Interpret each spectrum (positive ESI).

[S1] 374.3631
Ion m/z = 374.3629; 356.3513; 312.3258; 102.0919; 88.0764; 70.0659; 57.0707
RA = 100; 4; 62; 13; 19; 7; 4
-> [M+H]+ of C22H47NO3; a weak lead is 2-[hexadecyl-[2-(2-hydroxyethoxy)ethyl]amino]ethanol, CCCCCCCCCCCCCCCCN(CCO)CCOCCO or something close to it. (p = 0.61). CE 27.5.
Fragment ions: m/z 57.0707 C4H9+; m/z 70.0659 C4H8N+; m/z 88.0764 C4H10NO+; m/z 102.0919 C5H12NO+; m/z 312.3258 C20H42NO+ loss of C2H6O2; m/z 374.3629 precursor
Possible structures for C22H47NO3 [M+H]+ (probability): 0.61 2-[hexadecyl-[2-(2-hydroxyethoxy)ethyl]amino]ethanol, CCCCCCCCCCCCCCCCN(CCO)CCOCCO; 0.39 something else

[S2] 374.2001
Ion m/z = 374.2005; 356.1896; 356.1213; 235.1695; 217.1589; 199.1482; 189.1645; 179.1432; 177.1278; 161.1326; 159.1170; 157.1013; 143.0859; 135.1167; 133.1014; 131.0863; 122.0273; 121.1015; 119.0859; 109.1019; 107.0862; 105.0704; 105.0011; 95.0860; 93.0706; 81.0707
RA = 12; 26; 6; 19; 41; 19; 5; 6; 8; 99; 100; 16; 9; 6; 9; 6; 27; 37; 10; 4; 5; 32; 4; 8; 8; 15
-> Ion C18H32NO5S+, likely [M+H]+ of C18H31NO5S; structure open. (p = 0.76). CE 27.5.
Fragment ions: m/z 81.0707 C6H9+; m/z 93.0706 C7H9+; m/z 95.0860 C7H11+; m/z 105.0011 C3H5O2S+; m/z 105.0704 C8H9+; m/z 107.0862 C8H11+; m/z 109.1019 C8H13+; m/z 119.0859 C9H11+; m/z 121.1015 C9H13+; m/z 122.0273 C3H8NO2S+; m/z 131.0863 C10H11+; m/z 133.1014 C10H13+; m/z 135.1167 C10H15+; m/z 143.0859 C11H11+; m/z 157.1013 C12H13+; m/z 159.1170 C12H15+; m/z 161.1326 C12H17+; m/z 177.1278 C12H17O+; m/z 179.1432 C12H19O+; m/z 189.1645 C14H21+; m/z 199.1482 C15H19+; m/z 217.1589 C15H21O+; m/z 235.1695 C15H23O2+; m/z 356.1896 C18H30NO4S+ loss of H2O; m/z 374.2005 precursor

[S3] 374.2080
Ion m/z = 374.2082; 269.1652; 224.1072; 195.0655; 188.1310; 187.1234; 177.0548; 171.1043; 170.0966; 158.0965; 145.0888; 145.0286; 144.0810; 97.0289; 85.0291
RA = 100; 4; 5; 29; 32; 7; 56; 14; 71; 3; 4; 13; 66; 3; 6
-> Formula candidates: C20H28N3O4+ (score 0.67, explains 96%). The first would be C20H27N3O4 as [M+H]+. Assuming C20H28N3O4+: fragments: 269.1652 C17H21N2O+, 224.1072 C15H14NO+, 195.0655 C10H11O4+, 187.1234 C12H15N2+, 177.0548 C10H9O3+, 170.0966 C12H12N+, 158.0965 C11H12N+, 145.0286 C9H5O2+, 144.0810 C10H10N+, 97.0289 C5H5O2+, 85.0291 C4H5O2+. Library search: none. CE 27.5.

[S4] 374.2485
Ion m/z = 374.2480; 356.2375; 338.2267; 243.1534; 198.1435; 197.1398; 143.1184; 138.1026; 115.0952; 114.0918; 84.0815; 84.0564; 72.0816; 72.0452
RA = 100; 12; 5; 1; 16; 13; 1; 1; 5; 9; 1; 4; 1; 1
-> Precursor loses H2O to 356.2375, 2 H2O to 338.2267. By mass alone: 143.1184 C7H15N2O+, 138.1026 C7H12N3+, 114.0918 C6H12NO+, 84.0815 C5H10N+. No formula scored well. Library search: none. CE 27.5.

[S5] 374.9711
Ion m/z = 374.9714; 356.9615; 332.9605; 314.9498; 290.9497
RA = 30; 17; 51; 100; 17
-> Reads as inorganic or metal-containing ion. (p = 0.65). CE 27.5.

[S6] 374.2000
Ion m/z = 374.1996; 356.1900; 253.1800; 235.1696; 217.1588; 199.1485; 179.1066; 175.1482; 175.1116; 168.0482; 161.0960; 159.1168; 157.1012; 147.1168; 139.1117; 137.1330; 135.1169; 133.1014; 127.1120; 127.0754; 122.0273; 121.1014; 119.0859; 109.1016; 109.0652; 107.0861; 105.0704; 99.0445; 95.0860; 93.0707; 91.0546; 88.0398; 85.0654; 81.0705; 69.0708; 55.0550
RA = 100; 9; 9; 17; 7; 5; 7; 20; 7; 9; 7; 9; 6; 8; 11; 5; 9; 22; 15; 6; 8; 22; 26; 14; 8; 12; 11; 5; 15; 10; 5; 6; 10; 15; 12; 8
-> Tentative composition C18H32NO5S+. (p = 0.79). CE 27.5.
Fragment ions: m/z 55.0550 C4H7+; m/z 69.0708 C5H9+; m/z 81.0705 C6H9+; m/z 85.0654 C5H9O+; m/z 88.0398 C3H6NO2+; m/z 91.0546 C7H7+; m/z 93.0707 C7H9+; m/z 95.0860 C7H11+; m/z 99.0445 C5H7O2+; m/z 105.0704 C8H9+; m/z 107.0861 C8H11+; m/z 109.0652 C7H9O+; m/z 109.1016 C8H13+; m/z 119.0859 C9H11+; m/z 121.1014 C9H13+; m/z 122.0273 C3H8NO2S+; m/z 127.0754 C7H11O2+; m/z 127.1120 C8H15O+; m/z 133.1014 C10H13+; m/z 135.1169 C10H15+; m/z 137.1330 C10H17+; m/z 139.1117 C9H15O+; m/z 147.1168 C11H15+; m/z 157.1012 C12H13+; m/z 159.1168 C12H15+; m/z 161.0960 C11H13O+; m/z 168.0482 C8H10NOS+; m/z 175.1116 C12H15O+; m/z 175.1482 C13H19+; m/z 179.1066 C11H15O2+; m/z 199.1485 C15H19+; m/z 217.1588 C15H21O+; m/z 235.1696 C15H23O2+; m/z 253.1800 C15H25O3+; m/z 356.1900 C18H30NO4S+ loss of H2O; m/z 374.1996 precursor

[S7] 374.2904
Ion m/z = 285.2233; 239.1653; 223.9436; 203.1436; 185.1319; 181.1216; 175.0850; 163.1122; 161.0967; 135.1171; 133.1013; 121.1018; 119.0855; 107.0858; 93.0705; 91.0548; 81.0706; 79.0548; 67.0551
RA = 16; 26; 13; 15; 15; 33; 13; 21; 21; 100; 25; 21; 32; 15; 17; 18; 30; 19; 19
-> Ion C20H40NO5+, likely [M+NH4]+ of C20H36O5; structure open. (p = 0.73). CE 27.5.
Fragment ions: m/z 67.0551 C5H7+; m/z 79.0548 C6H7+; m/z 81.0706 C6H9+; m/z 91.0548 C7H7+; m/z 93.0705 C7H9+; m/z 107.0858 C8H11+; m/z 119.0855 C9H11+; m/z 121.1018 C9H13+; m/z 133.1013 C10H13+; m/z 135.1171 C10H15+; m/z 161.0967 C11H13O+; m/z 163.1122 C11H15O+; m/z 185.1319 C14H17+; m/z 203.1436 C14H19O+
Possible structures for C20H36O5 [M+NH4]+ (probability): 0.27 13,14-dihydro Prostaglandin E1, CCCCCC(O)CCC1C(O)CC(=O)C1CCCCCCC(=O)O; 0.73 something else

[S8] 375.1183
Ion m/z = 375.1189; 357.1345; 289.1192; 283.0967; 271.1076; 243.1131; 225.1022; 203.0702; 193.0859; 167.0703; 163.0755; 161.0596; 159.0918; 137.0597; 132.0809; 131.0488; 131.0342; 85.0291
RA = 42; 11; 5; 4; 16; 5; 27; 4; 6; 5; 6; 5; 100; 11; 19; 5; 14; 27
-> By mass alone: 159.0918 C10H11N2+, 132.0809 C9H10N+, 131.0342 C5H7O4+, 85.0291 C4H5O2+. Commonly read as 159.0918 (tryptophan immonium), though other structures fit. Formula candidates: C18H19N2O7+ (score 0.20, explains 95%). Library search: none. CE 27.5.

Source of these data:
Organism listed for the study: Selaginella moellendorffii
Mass spectrometer: Q Exactive
Study: Reference metabolome of Selaginella moellendorffii, several tissues, redundant spectra removed
